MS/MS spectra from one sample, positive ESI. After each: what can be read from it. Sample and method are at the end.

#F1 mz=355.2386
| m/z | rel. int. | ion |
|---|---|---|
| 86.0602 | 12 | C4H8NO+ |
| 98.0602 | 45 | C5H8NO+ |
| 112.0757 | 19 | C6H10NO+ |
| 124.0758 | 89 | C7H10NO+ |
| 157.1011 | 15 | C12H13+ (C10H18N2O2 lost) |
| 159.1170 | 100 | C12H15+ (C10H16N2O2 lost) |
| 185.1325 | 75 | C14H17+ (C8H14N2O2 lost) |
| 209.1289 | 22 | C11H17N2O2+ (C11H14 lost) |
| 270.1859 | 24 | C18H24NO+ (C4H7NO lost) |
| 355.2383 | 21 | C22H31N2O2+ (precursor) |
ID: Tentative composition C22H31N2O2+. Confidence 0.77. RT = 294 s

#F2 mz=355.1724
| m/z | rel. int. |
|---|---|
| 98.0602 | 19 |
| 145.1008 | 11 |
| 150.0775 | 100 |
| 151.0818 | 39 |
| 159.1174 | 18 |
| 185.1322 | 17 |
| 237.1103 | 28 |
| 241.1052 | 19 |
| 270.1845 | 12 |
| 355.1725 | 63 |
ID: Likely formula C16H28O7 ([M+Na]+, ion C16H28NaO7+). RT = 299 s

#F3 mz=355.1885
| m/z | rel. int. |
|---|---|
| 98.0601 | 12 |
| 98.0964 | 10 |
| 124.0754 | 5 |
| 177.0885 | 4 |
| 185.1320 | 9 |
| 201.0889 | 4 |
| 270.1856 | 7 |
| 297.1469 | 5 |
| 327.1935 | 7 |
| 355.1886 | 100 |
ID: The ion is C20H28NaO4+. A better scan would help confirm this. RT = 305 s

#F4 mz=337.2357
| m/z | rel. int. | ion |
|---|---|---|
| 64.9778 | 11 |  |
| 67.0547 | 7 | C5H7+ |
| 69.0701 | 11 | C5H9+ |
| 72.9696 | 7 |  |
| 81.0701 | 14 | C6H9+ |
| 83.0857 | 12 | C6H11+ |
| 95.0855 | 13 | C7H11+ |
| 133.1008 | 9 | C10H13+ |
| 319.2261 | 17 |  |
| 337.2352 | 100 | C18H34NaO4+ (precursor) |
ID: Likely formula C18H34O4 ([M+Na]+, ion C18H34NaO4+). A better scan would help confirm this. Confidence 0.72. RT = 310 s

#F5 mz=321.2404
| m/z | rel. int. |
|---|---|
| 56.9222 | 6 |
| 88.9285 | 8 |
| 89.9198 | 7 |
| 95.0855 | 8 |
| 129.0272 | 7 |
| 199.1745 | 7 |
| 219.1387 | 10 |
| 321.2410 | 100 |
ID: The ion is C18H34NaO3+. Another ion of the same compound would help confirm this. RT = 313 s

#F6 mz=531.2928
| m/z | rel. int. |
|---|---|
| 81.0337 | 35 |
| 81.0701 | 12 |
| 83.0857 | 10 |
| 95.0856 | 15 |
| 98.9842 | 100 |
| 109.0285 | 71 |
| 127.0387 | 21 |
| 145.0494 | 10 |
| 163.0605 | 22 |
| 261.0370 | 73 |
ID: By mass alone: 163.0605 C6H11O5+, 145.0494 C6H9O4+, 127.0387 C6H7O3+, 109.0285 C6H5O2+, 95.0856 C7H11+, 83.0857 C6H11+, 81.0701 C6H9+, 81.0337 C5H5O+. Candidate ion formulas, none certain: C28H44NaO8+ (92% of fragment height). RT = 319 s

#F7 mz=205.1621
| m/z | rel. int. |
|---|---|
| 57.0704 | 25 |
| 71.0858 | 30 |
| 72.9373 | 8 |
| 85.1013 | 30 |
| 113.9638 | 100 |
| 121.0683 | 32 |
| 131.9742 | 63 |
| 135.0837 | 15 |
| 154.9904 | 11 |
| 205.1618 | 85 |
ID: Tentative composition C11H25OS+. The call may need more than this one scan. RT = 321 s

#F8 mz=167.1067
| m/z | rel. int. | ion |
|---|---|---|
| 69.0702 | 20 | C5H9+ (C5H6O2 lost) |
| 81.0701 | 9 | C6H9+ (C4H6O2 lost) |
| 84.9598 | 100 |  |
| 93.0699 | 48 | C7H9+ (C3H6O2 lost) |
| 102.9703 | 26 |  |
| 111.1166 | 7 | C8H15+ (C2O2 lost) |
| 120.9808 | 17 |  |
| 121.1012 | 86 | C9H13+ (CH2O2 lost) |
| 149.0960 | 14 | C10H13O+ (H2O lost) |
| 167.1067 | 45 | C10H15O2+ (precursor) |
ID: The ion is C10H15O2+. Confidence 0.97. RT = 323 s.
Candidates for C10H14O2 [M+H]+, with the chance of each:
Camphorquinone, CC12CCC(C(=O)C1=O)C2(C)C, p=0.23
other, p=0.77

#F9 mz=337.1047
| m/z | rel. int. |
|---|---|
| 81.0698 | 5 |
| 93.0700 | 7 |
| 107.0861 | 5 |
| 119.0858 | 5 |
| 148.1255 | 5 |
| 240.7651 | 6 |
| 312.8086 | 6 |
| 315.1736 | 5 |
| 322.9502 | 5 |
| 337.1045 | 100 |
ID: Tentative composition C18H18NaO5+. A better scan would help confirm this. RT = 324 s

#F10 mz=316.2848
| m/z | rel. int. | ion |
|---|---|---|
| 59.0062 | 5 |  |
| 73.9724 | 6 |  |
| 87.0441 | 100 | C4H7O2+ |
| 102.0917 | 10 | C5H12NO+ |
| 217.1209 | 6 |  |
| 256.2640 | 62 | C16H34NO+ (C2H4O2 lost) |
| 316.2841 | 84 | C18H38NO3+ (precursor) |
ID: [M+H]+ of C18H37NO3; a weak lead is 2-[dodecyl(2-hydroxyethyl)amino]ethyl acetate, CCCCCCCCCCCCN(CCO)CCOC(C)=O or something close to it. Confidence 0.51. RT = 326 s.
Candidates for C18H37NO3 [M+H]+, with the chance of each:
2-[dodecyl(2-hydroxyethyl)amino]ethyl acetate, CCCCCCCCCCCCN(CCO)CCOC(C)=O, p=0.35
other, p=0.65

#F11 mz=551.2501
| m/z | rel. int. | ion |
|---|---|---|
| 60.9169 | 5 |  |
| 95.0343 | 5 | C2H7O4+ |
| 109.0417 | 6 |  |
| 115.0364 | 9 | C3H8NaO3+ |
| 164.8750 | 6 |  |
| 230.9928 | 10 |  |
| 239.7708 | 7 |  |
| 249.0046 | 8 | C6H10NaO7S+ |
| 325.2349 | 100 | C17H34NaO4+ |
| 341.0483 | 10 |  |
ID: Probably SQMG 14:0, C23H44O11S, as [M+Na]+. Confidence 0.78. RT = 327 s

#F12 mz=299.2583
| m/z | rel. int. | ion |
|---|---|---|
| 57.0340 | 25 | C3H5O+ |
| 57.0704 | 66 | C4H9+ |
| 69.0703 | 27 | C5H9+ |
| 71.0858 | 46 | C5H11+ |
| 81.0701 | 28 | C6H9+ |
| 85.1013 | 29 | C6H13+ |
| 95.0855 | 43 | C7H11+ |
| 109.1011 | 19 | C8H13+ (C10H22O3 lost) |
| 132.0444 | 23 |  |
| 299.2580 | 100 | C18H35O3+ (precursor) |
ID: Probably MG 15:0, C18H36O4, as [M+H-H2O]+. Confidence 0.80. RT = 328 s

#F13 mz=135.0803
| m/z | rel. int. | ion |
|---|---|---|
| 65.0390 | 1 |  |
| 79.0545 | 4 | C6H7+ (C3H4O lost) |
| 91.0543 | 12 | C7H7+ (C2H4O lost) |
| 105.0700 | 12 | C8H9+ (CH2O lost) |
| 107.0855 | 100 | C8H11+ (CO lost) |
| 109.0648 | 8 | C7H9O+ (C2H2 lost) |
| 119.0604 | 3 |  |
| 135.0804 | 10 | C9H11O+ (precursor) |
ID: Likely formula C9H10O ([M+H]+, ion C9H11O+). Class: Benzene and substituted derivatives. Confidence 0.88. RT = 333 s.
Candidates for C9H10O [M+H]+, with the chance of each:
3,4-Dimethylbenzaldehyde, Cc1ccc(C=O)cc1C, p=0.15
2,4-Dimethylbenzaldehyde, Cc1ccc(C=O)c(C)c1, p=0.07
3,5-Dimethylbenzaldehyde, Cc1cc(C)cc(C=O)c1, p=0.04
other, p=0.74

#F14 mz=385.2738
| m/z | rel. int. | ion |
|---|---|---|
| 81.0701 | 23 | C6H9+ |
| 93.0700 | 13 | C7H9+ |
| 95.0856 | 14 | C7H11+ |
| 99.0805 | 29 | C6H11O+ |
| 107.0855 | 14 | C8H11+ |
| 109.1012 | 13 | C8H13+ |
| 133.1013 | 12 | C10H13+ |
| 175.1119 | 12 | C12H15O+ |
| 367.2629 | 21 | C25H35O2+ (H2O lost) |
| 385.2744 | 100 | C25H37O3+ (precursor) |
ID: [M+H]+ of C25H36O3; best candidate, uncertain: CC(=O)C=CC(C)C1CCC2C3C(=O)C=C4CC(O)CCC4(C)C3CCC12C. Confidence 0.51. RT = 341 s.
Candidates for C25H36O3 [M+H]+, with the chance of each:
CC(=O)C=CC(C)C1CCC2C3C(=O)C=C4CC(O)CCC4(C)C3CCC12C, p=0.51
CC(=O)CCC(C)C1CCC2C3C4OC4C4=CC(=O)CCC4(C)C3CCC12C, p=0.04
other, p=0.45

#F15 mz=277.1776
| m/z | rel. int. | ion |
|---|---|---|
| 69.0702 | 6 | C5H9+ |
| 79.0546 | 6 | C6H7+ (C9H19NaO3 lost) |
| 81.0700 | 7 | C6H9+ (C9H17NaO3 lost) |
| 93.0699 | 17 | C7H9+ (C8H17NaO3 lost) |
| 95.0857 | 8 | C7H11+ (C8H15NaO3 lost) |
| 97.0648 | 7 | C6H9O+ (C9H17NaO2 lost) |
| 107.0855 | 9 | C8H11+ (C7H15NaO3 lost) |
| 121.1012 | 11 | C9H13+ (C6H13NaO3 lost) |
| 135.1171 | 15 | C10H15+ (C5H11NaO3 lost) |
| 277.1774 | 100 | C15H26NaO3+ (precursor) |
ID: Tentative composition C15H26NaO3+. Confidence 0.67. RT = 345 s

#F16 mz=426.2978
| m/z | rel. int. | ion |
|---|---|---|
| 57.0340 | 31 | C3H5O+ |
| 57.0704 | 60 | C4H9+ |
| 58.0656 | 16 | C3H8N+ |
| 71.0859 | 56 | C5H11+ |
| 75.0443 | 100 | C3H7O2+ |
| 85.1012 | 39 | C6H13+ |
| 98.9842 | 37 | H4O4P+ |
| 142.0263 | 20 | C2H9NO4P+ |
| 173.0211 | 21 | C3H10O6P+ |
| 383.2556 | 67 | C18H40O6P+ (C2H5N lost) |
ID: Tentatively the lipid LPE O-15:0 (C20H44NO6P, [M+H]+). Confidence 0.61. RT = 350 s

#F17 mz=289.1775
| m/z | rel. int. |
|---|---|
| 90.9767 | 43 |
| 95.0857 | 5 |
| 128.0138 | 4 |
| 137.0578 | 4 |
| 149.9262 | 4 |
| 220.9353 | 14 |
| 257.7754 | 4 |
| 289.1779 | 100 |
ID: The ion is C16H26NaO3+. Another ion of the same compound would help confirm this. RT = 350 s

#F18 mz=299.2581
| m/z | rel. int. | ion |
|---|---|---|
| 57.0340 | 21 | C3H5O+ |
| 57.0704 | 57 | C4H9+ |
| 69.0702 | 19 | C5H9+ |
| 71.0858 | 47 | C5H11+ |
| 81.0701 | 22 | C6H9+ |
| 83.0857 | 16 | C6H11+ |
| 85.1013 | 24 | C6H13+ |
| 95.0856 | 34 | C7H11+ |
| 109.1012 | 17 | C8H13+ (C10H22O3 lost) |
| 299.2578 | 100 | C18H35O3+ (precursor) |
ID: Probably MG 15:0, C18H36O4, as [M+H-H2O]+. Confidence 0.80. RT = 352 s

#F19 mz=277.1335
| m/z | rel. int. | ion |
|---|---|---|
| 81.0703 | 7 | C6H9+ (C12H8N2O lost) |
| 93.0699 | 4 | C7H9+ (C11H8N2O lost) |
| 95.0854 | 3 | C7H11+ (C11H6N2O lost) |
| 109.0651 | 4 | C7H9O+ (C11H8N2 lost) |
| 135.1168 | 3 |  |
| 137.0598 | 26 |  |
| 146.0597 | 4 | C9H8NO+ (C9H9N lost) |
| 160.0755 | 4 | C10H10NO+ (C8H7N lost) |
| 170.0597 | 6 | C11H8NO+ (C7H9N lost) |
| 277.1336 | 100 | C18H17N2O+ (precursor) |
ID: The ion is C18H17N2O+. A better scan would help confirm this. Confidence 0.94. RT = 352 s

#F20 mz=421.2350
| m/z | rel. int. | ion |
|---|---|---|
| 81.0701 | 4 | C6H9+ |
| 83.0857 | 5 | C6H11+ |
| 95.0856 | 11 | C7H11+ |
| 109.1012 | 5 | C8H13+ |
| 137.1322 | 3 | C10H17+ |
| 147.0440 | 30 | C9H7O2+ |
| 165.0549 | 6 | C9H9O3+ |
| 267.1352 | 6 | C16H20NaO2+ (C9H14O2 lost) |
| 363.1937 | 30 | C22H28NaO3+ (C3H6O lost) |
| 421.2348 | 100 | C25H34NaO4+ (precursor) |
ID: Tentative composition C25H34NaO4+. Another ion of the same compound would help confirm this. Confidence 0.85. RT = 355 s

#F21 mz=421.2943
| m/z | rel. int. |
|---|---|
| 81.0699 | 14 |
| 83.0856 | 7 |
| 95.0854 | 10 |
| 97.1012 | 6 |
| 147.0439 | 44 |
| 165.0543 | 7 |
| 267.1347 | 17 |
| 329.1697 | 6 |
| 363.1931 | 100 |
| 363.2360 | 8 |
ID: The ion is C25H41O5+. A better scan would help confirm this. RT = 355 s

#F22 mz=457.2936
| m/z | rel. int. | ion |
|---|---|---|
| 57.0340 | 14 | C3H5O+ |
| 57.0704 | 26 | C4H9+ |
| 69.0702 | 6 | C5H9+ |
| 71.0859 | 31 | C5H11+ |
| 75.0444 | 43 | C3H7O2+ |
| 83.0855 | 4 |  |
| 85.1013 | 21 | C6H13+ |
| 98.9843 | 100 | H4O4P+ |
| 173.0210 | 53 | C3H10O6P+ |
| 327.3824 | 4 |  |
ID: Probably LPG O-15:0, C21H45O8P, as [M+H]+. Confidence 0.76. RT = 356 s

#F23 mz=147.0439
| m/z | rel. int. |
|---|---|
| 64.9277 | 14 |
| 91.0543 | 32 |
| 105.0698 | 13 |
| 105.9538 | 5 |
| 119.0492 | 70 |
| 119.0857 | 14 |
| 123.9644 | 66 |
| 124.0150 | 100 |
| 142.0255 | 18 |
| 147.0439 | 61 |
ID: The ion is C9H7O2+. Much of the strong signal is not assigned to this ion. RT = 356 s

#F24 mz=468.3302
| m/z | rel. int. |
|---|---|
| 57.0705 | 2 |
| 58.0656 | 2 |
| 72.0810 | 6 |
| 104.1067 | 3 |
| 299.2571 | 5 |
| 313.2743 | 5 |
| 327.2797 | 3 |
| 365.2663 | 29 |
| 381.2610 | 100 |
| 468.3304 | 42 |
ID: Tentative composition C26H46NO6+. A better scan would help confirm this. RT = 358 s

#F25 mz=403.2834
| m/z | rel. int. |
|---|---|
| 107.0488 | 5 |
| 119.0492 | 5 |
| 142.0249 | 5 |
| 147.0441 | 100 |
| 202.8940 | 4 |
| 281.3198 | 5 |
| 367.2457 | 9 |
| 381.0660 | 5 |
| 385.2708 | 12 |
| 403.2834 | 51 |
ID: Candidate ion formulas, none certain: C25H39O4+ (46% of fragment height). Under C25H39O4+: fragments: 147.0441 C9H7O2+, 119.0492 C8H7O+, 107.0488 C7H7O+. RT = 359 s

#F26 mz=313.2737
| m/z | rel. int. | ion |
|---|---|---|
| 57.0340 | 18 | C3H5O+ |
| 57.0704 | 65 | C4H9+ |
| 69.0702 | 13 | C5H9+ |
| 71.0859 | 51 | C5H11+ |
| 81.0700 | 21 | C6H9+ |
| 83.0857 | 19 | C6H11+ |
| 85.1013 | 30 | C6H13+ |
| 95.0856 | 30 | C7H11+ |
| 109.1012 | 18 | C8H13+ |
| 313.2735 | 100 | C19H37O3+ (precursor) |
ID: Probably MG 16:0, C19H38O4, as [M+H-H2O]+. Confidence 0.84. RT = 361 s

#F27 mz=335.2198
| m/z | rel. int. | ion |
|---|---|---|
| 81.0701 | 9 | C6H9+ |
| 95.0856 | 7 | C7H11+ |
| 98.9843 | 35 |  |
| 109.0285 | 10 | C6H5O2+ |
| 109.1011 | 6 | C8H13+ |
| 121.1016 | 7 | C9H13+ |
| 151.1119 | 5 | C10H15O+ (C8H17NaO3 lost) |
| 173.0207 | 10 |  |
| 261.0350 | 8 |  |
| 335.2192 | 100 | C18H32NaO4+ (precursor) |
ID: Likely formula C18H32O4 ([M+Na]+, ion C18H32NaO4+). A better scan would help confirm this. Confidence 0.71. RT = 365 s

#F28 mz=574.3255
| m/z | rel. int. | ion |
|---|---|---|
| 57.0704 | 26 | C4H9+ |
| 71.0859 | 18 | C5H11+ |
| 83.0856 | 11 | C6H11+ |
| 85.1014 | 19 | C6H13+ |
| 95.0854 | 26 | C7H11+ |
| 109.1015 | 16 | C8H13+ |
| 123.1168 | 10 | C9H15+ |
| 137.1320 | 7 | C10H17+ |
| 239.2361 | 27 | C16H31O+ |
| 313.2739 | 100 | C19H37O3+ |
ID: Tentatively the lipid SQMG 16:0 (C25H48O11S, [M+NH4]+). Confidence 0.66. RT = 366 s

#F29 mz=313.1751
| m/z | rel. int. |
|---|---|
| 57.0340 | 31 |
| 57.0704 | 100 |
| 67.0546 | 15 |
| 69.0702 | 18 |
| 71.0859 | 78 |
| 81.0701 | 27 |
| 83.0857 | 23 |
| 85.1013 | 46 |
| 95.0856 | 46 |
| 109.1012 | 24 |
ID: By mass alone: 109.1012 C8H13+, 95.0856 C7H11+, 85.1013 C6H13+, 83.0857 C6H11+, 81.0701 C6H9+, 71.0859 C5H11+, 69.0702 C5H9+, 67.0546 C5H7+, 57.0340 C3H5O+. RT = 372 s

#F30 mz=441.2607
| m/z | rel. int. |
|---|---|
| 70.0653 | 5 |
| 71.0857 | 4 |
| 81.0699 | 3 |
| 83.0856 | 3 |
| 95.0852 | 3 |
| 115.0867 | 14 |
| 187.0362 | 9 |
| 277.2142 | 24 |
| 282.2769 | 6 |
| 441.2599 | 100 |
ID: By mass alone: 115.0867 C5H11N2O+, 95.0852 C7H11+, 83.0856 C6H11+, 81.0699 C6H9+, 71.0857 C5H11+, 70.0653 C4H8N+. Candidate ion formulas, none certain: C23H33N6O3+ (81% of fragment height). RT = 374 s

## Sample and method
Source given for the study: environmental samples
Acquired on: Q Exactive
Preparation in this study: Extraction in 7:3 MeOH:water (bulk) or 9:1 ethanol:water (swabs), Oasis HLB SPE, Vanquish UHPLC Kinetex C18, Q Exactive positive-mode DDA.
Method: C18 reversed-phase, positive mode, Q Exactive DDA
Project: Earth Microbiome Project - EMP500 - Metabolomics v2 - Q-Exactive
